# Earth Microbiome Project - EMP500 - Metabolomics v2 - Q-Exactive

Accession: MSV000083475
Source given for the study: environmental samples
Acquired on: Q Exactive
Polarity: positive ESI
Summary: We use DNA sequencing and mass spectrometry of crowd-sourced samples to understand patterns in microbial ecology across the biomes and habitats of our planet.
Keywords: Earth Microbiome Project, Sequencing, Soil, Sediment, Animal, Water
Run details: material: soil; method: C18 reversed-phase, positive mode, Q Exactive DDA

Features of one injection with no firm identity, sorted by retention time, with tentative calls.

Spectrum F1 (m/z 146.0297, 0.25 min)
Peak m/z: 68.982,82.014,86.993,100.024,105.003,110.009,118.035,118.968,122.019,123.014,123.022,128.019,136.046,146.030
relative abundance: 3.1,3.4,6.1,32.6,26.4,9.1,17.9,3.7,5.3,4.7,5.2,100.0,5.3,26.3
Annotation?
Reads as magnesium adduct ion (MgC3H8NO4+).

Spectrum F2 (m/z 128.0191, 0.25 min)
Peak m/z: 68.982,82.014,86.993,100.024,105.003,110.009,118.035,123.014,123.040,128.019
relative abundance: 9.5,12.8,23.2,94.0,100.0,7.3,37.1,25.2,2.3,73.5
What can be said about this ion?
Reads as magnesium adduct ion (MgC3H6NO3+).

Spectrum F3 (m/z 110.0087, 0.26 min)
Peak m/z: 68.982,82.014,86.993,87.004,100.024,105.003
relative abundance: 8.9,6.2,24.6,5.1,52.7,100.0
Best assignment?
Reads as magnesium adduct ion (MgC3H4NO2+).

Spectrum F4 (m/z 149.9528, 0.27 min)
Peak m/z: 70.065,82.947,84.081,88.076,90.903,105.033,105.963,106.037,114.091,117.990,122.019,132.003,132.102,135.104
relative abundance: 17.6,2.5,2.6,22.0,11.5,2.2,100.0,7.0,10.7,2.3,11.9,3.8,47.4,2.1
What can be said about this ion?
Likely inorganic or metal-containing ion. This scan alone may not settle the call.

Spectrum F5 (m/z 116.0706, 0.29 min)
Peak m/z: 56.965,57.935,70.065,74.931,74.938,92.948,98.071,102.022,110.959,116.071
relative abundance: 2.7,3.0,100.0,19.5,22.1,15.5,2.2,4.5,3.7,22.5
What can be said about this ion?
[M+H]+ of C5H9NO2; best candidate, uncertain: Proline, O=C(O)C1CCCN1. Class: Carboxylic acids and derivatives.
Annotated peaks: m/z 70.065 C4H8N+ | m/z 116.071 C5H10NO2+ precursor
Ranked candidates for C5H9NO2 [M+H]+: Proline, O=C(O)C1CCCN1, p=0.65 | something else, p=0.35

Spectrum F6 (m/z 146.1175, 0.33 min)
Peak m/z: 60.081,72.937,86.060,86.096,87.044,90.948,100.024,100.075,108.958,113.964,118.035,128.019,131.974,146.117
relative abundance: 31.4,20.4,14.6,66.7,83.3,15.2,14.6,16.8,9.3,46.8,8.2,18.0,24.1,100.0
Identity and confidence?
The ion is C7H16NO2+. Class: Carboxylic acids and derivatives. This scan alone may not settle the call.
Annotated peaks: m/z 60.081 C3H10N+ | m/z 86.060 C4H8NO+ | m/z 86.096 C5H12N+ | m/z 87.044 C4H7O2+ | m/z 100.075 C5H10NO+ | m/z 146.117 C7H16NO2+ precursor

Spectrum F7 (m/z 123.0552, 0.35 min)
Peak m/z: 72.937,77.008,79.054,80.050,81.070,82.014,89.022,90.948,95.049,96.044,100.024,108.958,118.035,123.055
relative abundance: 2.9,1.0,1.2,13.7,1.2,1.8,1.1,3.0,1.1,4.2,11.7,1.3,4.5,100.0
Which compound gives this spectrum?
The ion is C6H7N2O+. This scan alone may not settle the call.

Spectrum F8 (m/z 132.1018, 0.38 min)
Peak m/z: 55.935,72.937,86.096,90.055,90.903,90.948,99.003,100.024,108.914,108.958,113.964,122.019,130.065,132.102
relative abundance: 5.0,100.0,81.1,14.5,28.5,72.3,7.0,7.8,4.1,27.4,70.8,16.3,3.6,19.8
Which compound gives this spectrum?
The ion is C6H14NO2+. Much of the strong signal is not assigned to this ion.

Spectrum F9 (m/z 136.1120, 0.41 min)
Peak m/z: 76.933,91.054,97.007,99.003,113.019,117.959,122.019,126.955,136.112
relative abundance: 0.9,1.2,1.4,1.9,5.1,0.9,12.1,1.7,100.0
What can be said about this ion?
Ion formula probably C9H14N+.

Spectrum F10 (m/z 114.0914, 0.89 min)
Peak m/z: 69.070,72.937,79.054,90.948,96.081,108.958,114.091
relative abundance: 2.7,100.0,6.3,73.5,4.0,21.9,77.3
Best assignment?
Ion formula probably C6H12NO+. Much of the strong signal is not assigned to this ion.

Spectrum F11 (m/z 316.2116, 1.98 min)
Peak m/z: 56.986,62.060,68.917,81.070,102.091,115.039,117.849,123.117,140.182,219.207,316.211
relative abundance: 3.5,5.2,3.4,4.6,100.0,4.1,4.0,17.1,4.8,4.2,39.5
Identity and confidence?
C16H30NO5+; most likely C16H29NO5 as [M+H]+. No structure assigned. Class: Fatty Acyls.
Annotated peaks: m/z 62.060 C2H8NO+ | m/z 81.070 C6H9+ | m/z 102.091 C5H12NO+ | m/z 115.039 C5H7O3+ | m/z 123.117 C9H15+ | m/z 316.211 C16H30NO5+ precursor
Ranked candidates for C16H29NO5 [M+H]+: COC(=O)CCC(=O)OCCN1C(C)(C)CC(O)CC1(C)C, p=0.11 | CC1(C)CC(OC(=O)CCCC(=O)O)CC(C)(C)N1CCO (in silico), p=0.03 | COC(=O)CCC(=O)OC1CC(C)(C)N(CCO)C(C)(C)C1 (in silico), p=0.03 | something else, p=0.83

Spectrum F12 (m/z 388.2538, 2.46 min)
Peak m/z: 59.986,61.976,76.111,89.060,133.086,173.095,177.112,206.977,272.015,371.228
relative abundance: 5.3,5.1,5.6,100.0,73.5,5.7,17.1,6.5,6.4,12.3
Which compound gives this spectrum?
[M+NH4]+ of C16H34O9, probably Octaethylene glycol, OCCOCCOCCOCCOCCOCCOCCOCCO. Class: Organooxygen compounds.
Annotated peaks: m/z 89.060 C4H9O2+ (*CCOCCO) | m/z 133.086 C6H13O3+ (*CCOCCOCCO) | m/z 177.112 C8H17O4+ (*CCOCCOCCOCCO) | m/z 371.228 C16H35O9+
Ranked candidates for C16H34O9 [M+NH4]+: Octaethylene glycol, OCCOCCOCCOCCOCCOCCOCCOCCO, p=0.89 | something else, p=0.11

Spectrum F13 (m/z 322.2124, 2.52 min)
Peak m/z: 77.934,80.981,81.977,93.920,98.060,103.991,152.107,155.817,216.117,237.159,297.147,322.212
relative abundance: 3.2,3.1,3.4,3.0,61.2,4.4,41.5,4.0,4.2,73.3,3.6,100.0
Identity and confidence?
C17H28N3O3+; most likely C17H27N3O3 as [M+H]+. No structure assigned.
Annotated peaks: m/z 98.060 C5H8NO+ | m/z 152.107 C9H14NO+ | m/z 237.159 C13H21N2O2+ | m/z 322.212 C17H28N3O3+ precursor

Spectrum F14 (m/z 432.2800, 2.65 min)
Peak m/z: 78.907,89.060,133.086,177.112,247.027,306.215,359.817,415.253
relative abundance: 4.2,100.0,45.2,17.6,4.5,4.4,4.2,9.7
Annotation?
[M+NH4]+ of C18H38O10, probably Nonaethylene glycol, OCCOCCOCCOCCOCCOCCOCCOCCOCCO. Class: Organooxygen compounds.
Annotated peaks: m/z 89.060 C4H9O2+ (*CCOCCO) | m/z 133.086 C6H13O3+ (*CCOCCOCCO) | m/z 177.112 C8H17O4+ (*CCOCCOCCOCCO) | m/z 415.253 C18H39O10+
Ranked candidates for C18H38O10 [M+NH4]+: Nonaethylene glycol, OCCOCCOCCOCCOCCOCCOCCOCCOCCO, p=0.87 | something else, p=0.13

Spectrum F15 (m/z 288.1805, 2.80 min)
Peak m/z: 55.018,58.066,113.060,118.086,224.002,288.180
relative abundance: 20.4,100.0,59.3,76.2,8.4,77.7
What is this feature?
Ion formula probably C14H26NO5+.
Annotated peaks: m/z 55.018 C3H3O+ | m/z 58.066 C3H8N+ | m/z 113.060 C6H9O2+ | m/z 118.086 C5H12NO2+ | m/z 288.180 C14H26NO5+ precursor

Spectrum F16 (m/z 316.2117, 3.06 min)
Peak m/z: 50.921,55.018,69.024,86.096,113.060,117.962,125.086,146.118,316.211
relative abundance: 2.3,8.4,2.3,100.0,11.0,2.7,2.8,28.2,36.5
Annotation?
C16H30NO5+; most likely C16H29NO5 as [M+H]+. No structure assigned. This scan alone may not settle the call.
Annotated peaks: m/z 55.018 C3H3O+ | m/z 86.096 C5H12N+ | m/z 113.060 C6H9O2+ | m/z 146.118 C7H16NO2+ | m/z 316.211 C16H30NO5+ precursor
Ranked candidates for C16H29NO5 [M+H]+: CC(C)CC(NC(=O)CCCCCCCCC(=O)O)C(=O)O (in silico), p=0.08 | CCC(C)C(NC(=O)CCCCCCCCC(=O)O)C(=O)O (in silico), p=0.04 | something else, p=0.88

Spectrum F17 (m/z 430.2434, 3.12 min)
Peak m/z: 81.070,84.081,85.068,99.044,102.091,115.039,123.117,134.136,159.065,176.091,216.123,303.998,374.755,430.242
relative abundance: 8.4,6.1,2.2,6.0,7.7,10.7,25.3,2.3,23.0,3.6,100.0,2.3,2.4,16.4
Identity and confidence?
[M+H]+ of C21H35NO8, probably COC(=O)CCC(=O)OCCN1C(C)(C)CC(OC(=O)CCC(=O)OC)CC1(C)C. Class: Carboxylic acids and derivatives.
Annotated peaks: m/z 81.070 C6H9+ | m/z 84.081 C5H10N+ tetrahydropyridinium (piperidine type) | m/z 99.044 C5H7O2+ | m/z 102.091 C5H12NO+ | m/z 115.039 C5H7O3+ (*C(=O)CCC(=O)OC) | m/z 123.117 C9H15+ | m/z 159.065 C7H11O4+ (*CCOC(=O)CCC(=O)OC) | m/z 216.123 C10H18NO4+ | m/z 430.242 C21H36NO8+ precursor
Ranked candidates for C21H35NO8 [M+H]+: COC(=O)CCC(=O)OCCN1C(C)(C)CC(OC(=O)CCC(=O)OC)CC1(C)C, p=0.77 | something else, p=0.23

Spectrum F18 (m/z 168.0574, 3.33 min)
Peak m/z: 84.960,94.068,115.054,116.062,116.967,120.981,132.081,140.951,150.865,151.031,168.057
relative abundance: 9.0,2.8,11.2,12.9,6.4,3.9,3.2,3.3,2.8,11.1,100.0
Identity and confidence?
C9H11ClN+; most likely C9H10ClN as [M+H]+. No structure assigned.

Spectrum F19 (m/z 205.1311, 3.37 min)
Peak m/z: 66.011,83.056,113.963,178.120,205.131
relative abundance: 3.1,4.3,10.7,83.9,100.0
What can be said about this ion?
Ion formula probably C10H18N2NaO+.
Annotated peaks: m/z 178.120 C9H17NNaO+ | m/z 205.131 C10H18N2NaO+ precursor

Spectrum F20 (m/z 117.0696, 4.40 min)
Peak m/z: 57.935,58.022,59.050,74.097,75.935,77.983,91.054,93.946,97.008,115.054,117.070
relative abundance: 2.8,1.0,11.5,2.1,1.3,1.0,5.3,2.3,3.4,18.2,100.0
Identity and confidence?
The ion is C9H9+. This scan alone may not settle the call.

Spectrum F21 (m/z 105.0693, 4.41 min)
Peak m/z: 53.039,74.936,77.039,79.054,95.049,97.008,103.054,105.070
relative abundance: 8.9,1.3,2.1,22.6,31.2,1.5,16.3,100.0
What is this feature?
The ion is C8H9+.

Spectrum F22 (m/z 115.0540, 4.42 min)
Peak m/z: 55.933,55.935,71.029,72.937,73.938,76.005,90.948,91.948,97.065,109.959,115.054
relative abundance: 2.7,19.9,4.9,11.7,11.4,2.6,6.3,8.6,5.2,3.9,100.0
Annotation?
Likely inorganic or metal-containing ion. This scan alone may not settle the call.

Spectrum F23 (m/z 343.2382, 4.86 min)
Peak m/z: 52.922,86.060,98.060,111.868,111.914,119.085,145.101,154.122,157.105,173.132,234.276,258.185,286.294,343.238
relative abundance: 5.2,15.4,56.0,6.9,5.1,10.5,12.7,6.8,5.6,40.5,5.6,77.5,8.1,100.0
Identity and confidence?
Ion formula probably C21H31N2O2+. This scan alone may not settle the call.
Annotated peaks: m/z 86.060 C4H8NO+ | m/z 98.060 C5H8NO+ | m/z 119.085 C9H11+ | m/z 145.101 C11H13+ | m/z 154.122 C9H16NO+ | m/z 173.132 C13H17+ | m/z 258.185 C17H24NO+ | m/z 343.238 C21H31N2O2+ precursor

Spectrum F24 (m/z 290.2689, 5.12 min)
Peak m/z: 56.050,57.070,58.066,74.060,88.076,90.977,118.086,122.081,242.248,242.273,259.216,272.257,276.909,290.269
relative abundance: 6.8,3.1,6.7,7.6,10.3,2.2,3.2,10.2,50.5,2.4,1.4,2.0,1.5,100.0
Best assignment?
Tentatively N,N-bis(2-hydroxyethyl)dodecan-1-amine oxide, CCCCCCCCCCCC[N+]([O-])(CCO)CCO or a related isomer (C16H35NO3, [M+H]+). Class: Organonitrogen compounds.
Annotated peaks: m/z 56.050 C3H6N+ | m/z 57.070 C4H9+ | m/z 58.066 C3H8N+ | m/z 74.060 C3H8NO+ | m/z 88.076 C4H10NO+ | m/z 118.086 C5H12NO2+ | m/z 122.081 C4H12NO3+ | m/z 242.248 C15H32NO+ | m/z 290.269 C16H36NO3+ precursor
Ranked candidates for C16H35NO3 [M+H]+: N,N-bis(2-hydroxyethyl)dodecan-1-amine oxide, CCCCCCCCCCCC[N+]([O-])(CCO)CCO, p=0.47 | something else, p=0.53

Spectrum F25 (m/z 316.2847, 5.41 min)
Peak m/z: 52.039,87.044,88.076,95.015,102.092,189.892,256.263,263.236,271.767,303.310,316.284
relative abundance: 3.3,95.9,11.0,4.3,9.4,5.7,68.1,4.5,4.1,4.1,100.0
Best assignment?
Tentatively 2-[dodecyl(2-hydroxyethyl)amino]ethyl acetate, CCCCCCCCCCCCN(CCO)CCOC(C)=O or a related isomer (C18H37NO3, [M+H]+).
Annotated peaks: m/z 87.044 C4H7O2+ | m/z 88.076 C4H10NO+ | m/z 102.092 C5H12NO+ | m/z 256.263 C16H34NO+ | m/z 263.236 C18H31O+ | m/z 316.284 C18H38NO3+ precursor
Ranked candidates for C18H37NO3 [M+H]+: 2-[dodecyl(2-hydroxyethyl)amino]ethyl acetate, CCCCCCCCCCCCN(CCO)CCOC(C)=O, p=0.35 | something else, p=0.65

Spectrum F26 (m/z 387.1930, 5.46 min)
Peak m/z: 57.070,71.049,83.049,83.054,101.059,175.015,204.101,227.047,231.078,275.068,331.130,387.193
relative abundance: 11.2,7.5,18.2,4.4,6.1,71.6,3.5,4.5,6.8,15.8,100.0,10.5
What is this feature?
Ion formula probably C21H27N2O5+.

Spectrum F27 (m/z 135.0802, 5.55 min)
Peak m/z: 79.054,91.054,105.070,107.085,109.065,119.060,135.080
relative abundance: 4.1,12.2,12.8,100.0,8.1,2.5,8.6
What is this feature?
C9H11O+; most likely C9H10O as [M+H]+. No structure assigned. Class: Benzene and substituted derivatives.
Annotated peaks: m/z 79.054 C6H7+ | m/z 91.054 C7H7+ | m/z 105.070 C8H9+ | m/z 107.085 C8H11+ | m/z 109.065 C7H9O+ | m/z 135.080 C9H11O+ precursor
Ranked candidates for C9H10O [M+H]+: 3,4-Dimethylbenzaldehyde, Cc1ccc(C=O)cc1C, p=0.15 | 2,4-Dimethylbenzaldehyde, Cc1ccc(C=O)c(C)c1, p=0.07 | 3,5-Dimethylbenzaldehyde, Cc1cc(C)cc(C=O)c1, p=0.04 | something else, p=0.74

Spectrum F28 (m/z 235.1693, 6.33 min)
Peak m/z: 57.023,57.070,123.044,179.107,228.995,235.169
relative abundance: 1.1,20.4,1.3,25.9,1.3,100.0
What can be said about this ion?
[M+H]+ of C15H22O2, probably 3,5-Ditert-butyl-4-hydroxybenzaldehyde, CC(C)(C)c1cc(C=O)cc(C(C)(C)C)c1O.
Annotated peaks: m/z 57.070 C4H9+ (*C(C)(C)C) | m/z 123.044 C7H7O2+ | m/z 179.107 C11H15O2+ (*c1cc(C=O)cc(C(C)(C)C)c1O) | m/z 235.169 C15H23O2+ precursor
Ranked candidates for C15H22O2 [M+H]+: 3,5-Ditert-butyl-4-hydroxybenzaldehyde, CC(C)(C)c1cc(C=O)cc(C(C)(C)C)c1O, p=0.88 | 3,5-Di-tert-butylsalicylaldehyde, CC(C)(C)c1cc(C=O)c(O)c(C(C)(C)C)c1, p=0.06 | something else, p=0.06

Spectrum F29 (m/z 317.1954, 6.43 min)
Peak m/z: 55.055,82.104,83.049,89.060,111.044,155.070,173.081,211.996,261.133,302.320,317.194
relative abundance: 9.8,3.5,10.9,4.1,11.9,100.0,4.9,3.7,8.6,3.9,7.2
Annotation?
Ion formula probably C16H29O6+.
Annotated peaks: m/z 55.055 C4H7+ | m/z 83.049 C5H7O+ | m/z 89.060 C4H9O2+ | m/z 111.044 C6H7O2+ | m/z 155.070 C8H11O3+ | m/z 173.081 C8H13O4+ | m/z 261.133 C12H21O6+ | m/z 317.194 C16H29O6+ precursor
Ranked candidates for C16H30O7 [M+H-H2O]+: 6-[2-[2-(2-butoxyethoxy)ethoxy]ethoxy]-6-oxohexanoic acid, CCCCOCCOCCOCCOC(=O)CCCCC(=O)O, p=0.18 | CCCCOCCOCCOC(=O)CCCCC(=O)OCCO (in silico), p=0.06 | something else, p=0.76
